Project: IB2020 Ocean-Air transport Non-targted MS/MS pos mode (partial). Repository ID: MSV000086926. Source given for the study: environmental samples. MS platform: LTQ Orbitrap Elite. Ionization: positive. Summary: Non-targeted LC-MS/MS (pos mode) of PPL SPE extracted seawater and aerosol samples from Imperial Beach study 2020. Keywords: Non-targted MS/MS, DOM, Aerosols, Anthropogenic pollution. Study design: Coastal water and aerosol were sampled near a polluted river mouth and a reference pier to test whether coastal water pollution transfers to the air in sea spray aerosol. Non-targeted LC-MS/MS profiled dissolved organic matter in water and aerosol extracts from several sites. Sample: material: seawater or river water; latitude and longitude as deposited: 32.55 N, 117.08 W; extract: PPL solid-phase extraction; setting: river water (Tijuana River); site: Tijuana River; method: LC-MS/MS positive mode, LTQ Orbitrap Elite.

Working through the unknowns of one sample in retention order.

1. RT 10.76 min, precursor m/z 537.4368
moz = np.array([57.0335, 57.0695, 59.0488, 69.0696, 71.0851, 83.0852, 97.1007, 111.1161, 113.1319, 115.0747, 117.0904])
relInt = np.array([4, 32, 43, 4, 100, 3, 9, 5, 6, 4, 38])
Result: Ion formula probably C29H61O8+. Likely class: Organooxygen compounds. Estimated probability 0.89.

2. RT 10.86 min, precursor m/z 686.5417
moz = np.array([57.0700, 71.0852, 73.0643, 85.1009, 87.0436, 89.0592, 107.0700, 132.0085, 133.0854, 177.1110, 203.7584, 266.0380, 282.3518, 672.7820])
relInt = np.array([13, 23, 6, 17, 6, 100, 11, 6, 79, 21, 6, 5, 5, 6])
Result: Main product ions: 133.0854 C6H13O3+, 89.0592 C4H9O2+. Tentatively CCCCCCCCCCCCCCCOCCOCCOCCOCCOCCOCCOCCOCCOCCOCCO or a related isomer (C35H72O11, [M+NH4]+). Likely class: Organooxygen compounds. Estimated probability 0.52.
Possible structures for C35H72O11 [M+NH4]+ (probability): CCCCCCCCCCCCCCCOCCOCCOCCOCCOCCOCCOCCOCCOCCOCCO (0.40); none of these (0.60)

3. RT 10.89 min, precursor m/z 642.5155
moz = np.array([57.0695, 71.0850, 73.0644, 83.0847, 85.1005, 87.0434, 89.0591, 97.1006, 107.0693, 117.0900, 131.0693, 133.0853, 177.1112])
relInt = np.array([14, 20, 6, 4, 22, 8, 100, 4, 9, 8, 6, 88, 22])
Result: Fragment formulas: 177.1112 C8H17O4+, 133.0853 C6H13O3+, 89.0591 C4H9O2+, 85.1005 C6H13+. Tentatively CCCCCCCCCCCCCCCOCCOCCOCCOCCOCCOCCOCCOCCOCCO or a related isomer (C33H68O10, [M+NH4]+). Likely class: Organooxygen compounds. Estimated probability 0.57.
Possible structures for C33H68O10 [M+NH4]+ (probability): CCCCCCCCCCCCCCCOCCOCCOCCOCCOCCOCCOCCOCCOCCO (0.57); none of these (0.43)

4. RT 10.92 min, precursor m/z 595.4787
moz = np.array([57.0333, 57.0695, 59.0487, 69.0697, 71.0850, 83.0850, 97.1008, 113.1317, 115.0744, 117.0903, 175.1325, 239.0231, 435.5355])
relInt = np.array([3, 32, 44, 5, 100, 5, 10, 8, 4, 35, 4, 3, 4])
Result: C32H67O9+; most likely C32H66O9 as [M+H]+. No structure assigned. Likely class: Organooxygen compounds. Estimated probability 0.81.
Possible structures for C32H66O9 [M+H]+ (probability): CCCCCCCCOCC(C)OCC(C)OCC(C)OCC(C)OCC(C)OCC(C)OCC(C)OCC(C)O (in silico) (0.10); none of these (0.90)

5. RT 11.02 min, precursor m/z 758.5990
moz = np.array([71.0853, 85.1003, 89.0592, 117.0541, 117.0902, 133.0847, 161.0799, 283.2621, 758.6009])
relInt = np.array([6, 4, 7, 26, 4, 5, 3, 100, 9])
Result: Ion formula probably C39H84NO12+. Estimated probability 0.66.

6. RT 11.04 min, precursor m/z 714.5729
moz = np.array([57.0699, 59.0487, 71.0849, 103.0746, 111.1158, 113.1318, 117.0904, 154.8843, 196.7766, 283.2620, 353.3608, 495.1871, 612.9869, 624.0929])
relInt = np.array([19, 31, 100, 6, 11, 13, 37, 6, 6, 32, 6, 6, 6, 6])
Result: C37H80NO11+; most likely C37H76O11 as [M+NH4]+. No structure assigned. Likely class: Organooxygen compounds. Estimated probability 0.78.
Possible structures for C37H76O11 [M+NH4]+ (probability): CCCCCCCCCCCCOCC(C)OCC(C)OCC(C)OCC(C)OCC(C)OCCOCCOCCOCCOCCO (0.33); CCCCCCCCCCCCCOCC(C)OCC(C)OCC(C)OCC(C)OCCOCCOCCOCCOCCOCCO (0.03); none of these (0.64)

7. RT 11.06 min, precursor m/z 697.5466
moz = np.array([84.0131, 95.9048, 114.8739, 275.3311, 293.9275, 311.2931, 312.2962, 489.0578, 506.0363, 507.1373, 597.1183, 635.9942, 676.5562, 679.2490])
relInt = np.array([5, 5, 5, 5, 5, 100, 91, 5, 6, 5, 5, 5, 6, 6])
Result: Ion formula probably C37H77O11+. This ion alone may not settle the call. Estimated probability 0.73.

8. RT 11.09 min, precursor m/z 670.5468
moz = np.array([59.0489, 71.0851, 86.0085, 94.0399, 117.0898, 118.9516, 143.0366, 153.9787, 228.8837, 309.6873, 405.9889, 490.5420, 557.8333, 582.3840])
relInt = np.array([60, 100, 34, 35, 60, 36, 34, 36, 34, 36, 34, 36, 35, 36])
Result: Composition C35H76NO10+; not identified further. A better scan would help confirm this.

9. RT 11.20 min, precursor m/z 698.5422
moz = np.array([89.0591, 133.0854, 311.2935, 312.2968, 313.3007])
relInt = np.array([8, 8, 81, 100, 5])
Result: Composition C36H76NO11+; not identified further. Some main peaks are unassigned, so the spectrum may be mixed.

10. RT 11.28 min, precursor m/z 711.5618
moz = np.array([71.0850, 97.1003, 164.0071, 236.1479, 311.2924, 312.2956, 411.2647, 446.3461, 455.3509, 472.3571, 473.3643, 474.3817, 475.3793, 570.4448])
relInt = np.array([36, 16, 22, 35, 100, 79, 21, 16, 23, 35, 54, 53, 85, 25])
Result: Ion formula probably C38H79O11+. This ion alone may not settle the call.

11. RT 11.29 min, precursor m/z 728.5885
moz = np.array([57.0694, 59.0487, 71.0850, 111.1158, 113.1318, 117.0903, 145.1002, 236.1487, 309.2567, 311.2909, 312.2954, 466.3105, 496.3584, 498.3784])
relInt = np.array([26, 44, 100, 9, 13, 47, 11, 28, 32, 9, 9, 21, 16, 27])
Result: Composition C38H82NO11+; not identified further. Likely class: Organooxygen compounds. A better scan would help confirm this. Estimated probability 0.93.

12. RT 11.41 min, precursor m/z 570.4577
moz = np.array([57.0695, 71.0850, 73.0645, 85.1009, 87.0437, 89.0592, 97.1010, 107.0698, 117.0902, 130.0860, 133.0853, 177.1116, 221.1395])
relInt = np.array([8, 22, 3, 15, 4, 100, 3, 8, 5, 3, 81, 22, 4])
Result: Assigned ions: 133.0853 C6H13O3+, 89.0592 C4H9O2+, 71.0850 C5H11+. Tentatively CCCCCCCCCCCCCOCCOCCOCCOCCOCCOCCOCCOCCO or a related isomer (C29H60O9, [M+NH4]+). Likely class: Organooxygen compounds. Estimated probability 0.52.
Possible structures for C29H60O9 [M+NH4]+ (probability): CCCCCCCCCCCCCOCCOCCOCCOCCOCCOCCOCCOCCO (0.26); CC(C)CCCCCCCCCCOCCOCCOCCOCCOCCOCCOCCOCCO (0.10); none of these (0.64)

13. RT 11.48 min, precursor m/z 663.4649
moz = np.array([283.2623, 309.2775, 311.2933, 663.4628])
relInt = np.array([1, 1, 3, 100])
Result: Tentatively C13-Alcohol-10-ethoxylate, CCCCCCCCCCCCCOCCOCCOCCOCCOCCOCCOCCOCCOCCOCCO or a related isomer (C33H68O11, [M+Na]+). This ion alone may not settle the call. Estimated probability 0.52.

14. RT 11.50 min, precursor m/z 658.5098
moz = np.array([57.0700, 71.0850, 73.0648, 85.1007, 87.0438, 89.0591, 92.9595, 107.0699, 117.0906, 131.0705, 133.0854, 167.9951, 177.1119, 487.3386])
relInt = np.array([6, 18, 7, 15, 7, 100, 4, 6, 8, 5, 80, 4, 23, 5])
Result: Fragments: 177.1119 C8H17O4+, 133.0854 C6H13O3+, 89.0591 C4H9O2+, 71.0850 C5H11+. Tentatively C13-Alcohol-10-ethoxylate, CCCCCCCCCCCCCOCCOCCOCCOCCOCCOCCOCCOCCOCCOCCO or a related isomer (C33H68O11, [M+NH4]+). Likely class: Organooxygen compounds. Estimated probability 0.52.
Possible structures for C33H68O11 [M+NH4]+ (probability): C13-Alcohol-10-ethoxylate, CCCCCCCCCCCCCOCCOCCOCCOCCOCCOCCOCCOCCOCCOCCO (0.20); CC(C)CCCCCCCCCCOCCOCCOCCOCCOCCOCCOCCOCCOCCOCCO (0.04); none of these (0.76)

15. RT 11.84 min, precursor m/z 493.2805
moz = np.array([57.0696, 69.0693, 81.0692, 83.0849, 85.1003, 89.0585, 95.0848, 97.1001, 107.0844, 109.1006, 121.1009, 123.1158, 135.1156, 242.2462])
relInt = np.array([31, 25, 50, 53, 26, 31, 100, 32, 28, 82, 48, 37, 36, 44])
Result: By mass alone: 121.1009 C9H13+, 109.1006 C8H13+, 95.0848 C7H11+, 83.0849 C6H11+, 81.0692 C6H9+, 69.0693 C5H9+, 57.0696 C4H9+.

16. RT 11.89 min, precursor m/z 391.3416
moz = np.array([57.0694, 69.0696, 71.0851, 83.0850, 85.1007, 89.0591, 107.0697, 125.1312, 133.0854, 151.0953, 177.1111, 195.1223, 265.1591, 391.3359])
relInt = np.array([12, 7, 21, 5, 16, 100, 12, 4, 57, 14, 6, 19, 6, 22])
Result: Assigned ions: 195.1223 C8H19O5+, 151.0953 C6H15O4+, 107.0697 C4H11O3+, 85.1007 C6H13+, 71.0851 C5H11+, 57.0694 C4H9+. Tentatively 2-[2-[2-(2-tetradecoxyethoxy)ethoxy]ethoxy]ethanol, CCCCCCCCCCCCCCOCCOCCOCCOCCO or a related isomer (C22H46O5, [M+H]+). Estimated probability 0.64.
Possible structures for C22H46O5 [M+H]+ (probability): 2-[2-[2-(2-tetradecoxyethoxy)ethoxy]ethoxy]ethanol, CCCCCCCCCCCCCCOCCOCCOCCOCCO (0.64); none of these (0.36)

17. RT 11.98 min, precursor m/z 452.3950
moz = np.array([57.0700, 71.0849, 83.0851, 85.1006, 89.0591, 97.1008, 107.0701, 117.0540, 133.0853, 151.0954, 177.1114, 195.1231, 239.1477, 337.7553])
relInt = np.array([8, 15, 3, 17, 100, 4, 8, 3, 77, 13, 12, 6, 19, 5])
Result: Tentatively CCCCCCCCCCCCCCOCCOCCOCCOCCOCCO or a related isomer (C24H50O6, [M+NH4]+). Likely class: Organooxygen compounds. Estimated probability 0.53.
Possible structures for C24H50O6 [M+NH4]+ (probability): CCCCCCCCCCCCCCOCCOCCOCCOCCOCCO (0.38); none of these (0.62)

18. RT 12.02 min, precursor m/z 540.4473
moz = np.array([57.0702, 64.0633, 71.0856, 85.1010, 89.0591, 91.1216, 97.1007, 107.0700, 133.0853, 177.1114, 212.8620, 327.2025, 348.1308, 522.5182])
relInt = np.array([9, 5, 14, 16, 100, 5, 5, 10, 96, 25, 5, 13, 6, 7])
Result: Tentatively CCCCCCCCCCCCCCOCCOCCOCCOCCOCCOCCOCCO or a related isomer (C28H58O8, [M+NH4]+). Likely class: Organooxygen compounds. Estimated probability 0.57.
Possible structures for C28H58O8 [M+NH4]+ (probability): CCCCCCCCCCCCCCOCCOCCOCCOCCOCCOCCOCCO (0.57); none of these (0.43)

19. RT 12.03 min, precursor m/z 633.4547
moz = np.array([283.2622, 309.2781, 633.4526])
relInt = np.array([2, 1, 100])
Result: Tentatively CCCCCCCCCCCCCCOCCOCCOCCOCCOCCOCCOCCOCCOCCO or a related isomer (C32H66O10, [M+Na]+). This ion alone may not settle the call. Estimated probability 0.61.

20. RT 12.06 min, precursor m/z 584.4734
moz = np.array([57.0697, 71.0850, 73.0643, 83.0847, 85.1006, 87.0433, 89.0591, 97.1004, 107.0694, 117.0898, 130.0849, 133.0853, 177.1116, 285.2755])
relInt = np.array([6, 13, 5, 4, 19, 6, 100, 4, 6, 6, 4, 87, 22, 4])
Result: Tentatively CCCCCCCCCCCCCCOCCOCCOCCOCCOCCOCCOCCOCCO or a related isomer (C30H62O9, [M+NH4]+). Estimated probability 0.53.
Possible structures for C30H62O9 [M+NH4]+ (probability): CCCCCCCCCCCCCCOCCOCCOCCOCCOCCOCCOCCOCCO (0.35); none of these (0.65)

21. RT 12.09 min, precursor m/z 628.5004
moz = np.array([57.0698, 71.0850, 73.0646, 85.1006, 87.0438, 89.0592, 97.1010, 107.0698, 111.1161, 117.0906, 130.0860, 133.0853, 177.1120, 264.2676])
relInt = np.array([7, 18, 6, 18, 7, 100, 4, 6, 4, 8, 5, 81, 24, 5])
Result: C32H70NO10+; most likely C32H66O10 as [M+NH4]+. No structure assigned. Likely class: Organooxygen compounds. Estimated probability 0.96.
Possible structures for C32H66O10 [M+NH4]+ (probability): CCCCCCCCCCCCCCOCCOCCOCCOCCOCCOCCOCCOCCOCCO (0.30); none of these (0.70)

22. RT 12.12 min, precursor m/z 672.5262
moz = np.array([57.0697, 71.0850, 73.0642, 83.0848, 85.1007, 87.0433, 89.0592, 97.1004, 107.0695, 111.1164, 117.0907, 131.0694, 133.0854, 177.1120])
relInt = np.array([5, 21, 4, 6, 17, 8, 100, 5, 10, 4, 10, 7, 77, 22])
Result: Peaks explained: 133.0854 C6H13O3+, 89.0592 C4H9O2+. Tentatively CCCCCCCCCCCCCCOCCOCCOCCOCCOCCOCCOCCOCCOCCOCCO or a related isomer (C34H70O11, [M+NH4]+). Likely class: Organooxygen compounds. Estimated probability 0.53.
Possible structures for C34H70O11 [M+NH4]+ (probability): CCCCCCCCCCCCCCOCCOCCOCCOCCOCCOCCOCCOCCOCCOCCO (0.35); none of these (0.65)

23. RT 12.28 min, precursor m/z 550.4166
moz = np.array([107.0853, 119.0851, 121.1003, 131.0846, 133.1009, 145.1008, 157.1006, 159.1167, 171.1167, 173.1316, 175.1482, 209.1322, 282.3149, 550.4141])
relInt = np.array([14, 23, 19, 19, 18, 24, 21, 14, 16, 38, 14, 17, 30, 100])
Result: By mass alone: 173.1316 C13H17+, 157.1006 C12H13+, 145.1008 C11H13+, 133.1009 C10H13+, 131.0846 C10H11+, 121.1003 C9H13+, 119.0851 C9H11+, 107.0853 C8H11+.

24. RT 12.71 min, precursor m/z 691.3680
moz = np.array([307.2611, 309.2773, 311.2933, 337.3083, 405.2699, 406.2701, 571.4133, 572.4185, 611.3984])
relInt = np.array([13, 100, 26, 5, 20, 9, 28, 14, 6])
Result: Ranked ion formulas (unconfirmed): C41H57O5P2+ (score 0.15, explains 100%).

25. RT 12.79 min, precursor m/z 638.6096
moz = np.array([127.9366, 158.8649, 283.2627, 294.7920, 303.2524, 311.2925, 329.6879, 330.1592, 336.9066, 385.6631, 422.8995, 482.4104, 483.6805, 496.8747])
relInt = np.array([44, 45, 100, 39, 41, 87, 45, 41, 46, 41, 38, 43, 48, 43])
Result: Ion formula probably C40H80NO4+. A better scan would help confirm this.

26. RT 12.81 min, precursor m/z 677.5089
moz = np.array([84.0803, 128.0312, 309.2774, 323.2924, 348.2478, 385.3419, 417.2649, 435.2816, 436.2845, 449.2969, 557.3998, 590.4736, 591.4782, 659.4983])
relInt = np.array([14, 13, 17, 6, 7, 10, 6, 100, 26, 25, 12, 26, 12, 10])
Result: Peaks explained: 449.2969 C23H42N2NaO5+, 435.2816 C22H40N2NaO5+. Tentatively CC(C)CCCCCCCCCCCC(=O)OC(CCCCCCCCCCCC(C)C)CC(=O)NCC(=O)NC(CO)C(=O)O or a related isomer (C37H70N2O7, [M+Na]+). Estimated probability 0.50.
Possible structures for C37H70N2O7 [M+Na]+ (probability): CC(C)CCCCCCCCCCCC(=O)OC(CCCCCCCCCCCC(C)C)CC(=O)NCC(=O)NC(CO)C(=O)O (0.35); NAGlySer 15:0/17:0, CCCCCCCCCCCCCCC(=O)OC(CCCCCCCC)CCCCCCCC(=O)NCC(=O)NC(CO)C(=O)O (0.06); none of these (0.59)

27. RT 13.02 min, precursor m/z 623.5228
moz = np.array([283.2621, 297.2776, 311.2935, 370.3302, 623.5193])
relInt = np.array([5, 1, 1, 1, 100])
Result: Ion formula probably C36H72NaO6+. This ion alone may not settle the call. Estimated probability 0.59.

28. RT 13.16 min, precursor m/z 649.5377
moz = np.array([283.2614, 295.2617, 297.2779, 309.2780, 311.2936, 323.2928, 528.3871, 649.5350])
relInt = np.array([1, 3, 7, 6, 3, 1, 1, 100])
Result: Ranked ion formulas (unconfirmed): C38H74NaO6+ (score 0.28, explains 93%).

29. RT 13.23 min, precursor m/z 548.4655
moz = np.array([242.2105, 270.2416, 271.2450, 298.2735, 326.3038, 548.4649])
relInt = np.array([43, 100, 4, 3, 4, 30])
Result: Ion formula probably C32H63NNaO4+. This ion alone may not settle the call. Estimated probability 0.79.
